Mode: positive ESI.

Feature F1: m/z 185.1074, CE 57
# SMALL PEAKS [<10%]
57.9354; 95.0496; 98.0604; 103.0546 [C8H7+]; 117.9800; 125.0711; 157.0973; 185.1081 [C12H13N2+ precursor]
# MID-SIZE PEAKS [10-30%]
60.0450; 79.0547 [C6H7+]; 110.0653; 116.9722
# BIG PEAKS [>30%]
70.0657 [C4H8N+]; 105.0702 [C8H9+]
Tentatively 1-[(3-methylphenyl)methyl]pyrazin-1-ium, Cc1cccc(C[n+]2ccncc2)c1 or a related isomer (C12H13N2, [M]+). (p = 0.52) The spectrum may be mixed. It comes off at 51 s.
Possible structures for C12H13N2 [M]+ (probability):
- 1-[(3-methylphenyl)methyl]pyrazin-1-ium, Cc1cccc(C[n+]2ccncc2)c1: 43%
- 1-[(4-methylphenyl)methyl]pyrazin-1-ium, Cc1ccc(C[n+]2ccncc2)cc1: 14%
- 1-[(2-methylphenyl)methyl]pyrazin-1-ium, Cc1ccccc1C[n+]1ccncc1: 7%
- 1-(2-phenylethyl)pyrazin-1-ium, c1ccc(CC[n+]2ccncc2)cc1: 4%
- not listed: 32%

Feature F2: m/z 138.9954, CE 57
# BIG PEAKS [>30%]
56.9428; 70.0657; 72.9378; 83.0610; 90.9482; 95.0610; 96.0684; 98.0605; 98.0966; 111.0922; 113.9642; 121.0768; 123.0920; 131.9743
Formula: undetermined. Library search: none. It comes off at 52 s.

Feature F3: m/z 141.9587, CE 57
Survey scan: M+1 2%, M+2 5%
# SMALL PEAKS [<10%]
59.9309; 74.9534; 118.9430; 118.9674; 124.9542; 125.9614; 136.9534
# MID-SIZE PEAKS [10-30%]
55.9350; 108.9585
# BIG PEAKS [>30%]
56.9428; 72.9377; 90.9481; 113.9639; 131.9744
Reads as inorganic or metal-containing ion. (p = 0.80). It comes off at 53 s.

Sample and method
Acquired on: Thermo Q Exactive HF hybrid Orbitrap
Sample: medium: Brain Heart Infusion; treatment: vehicle (DMSO); material: bacterial growth medium; run type: medium control; dose: 20 µM; sample source: bacterial growth media
Study: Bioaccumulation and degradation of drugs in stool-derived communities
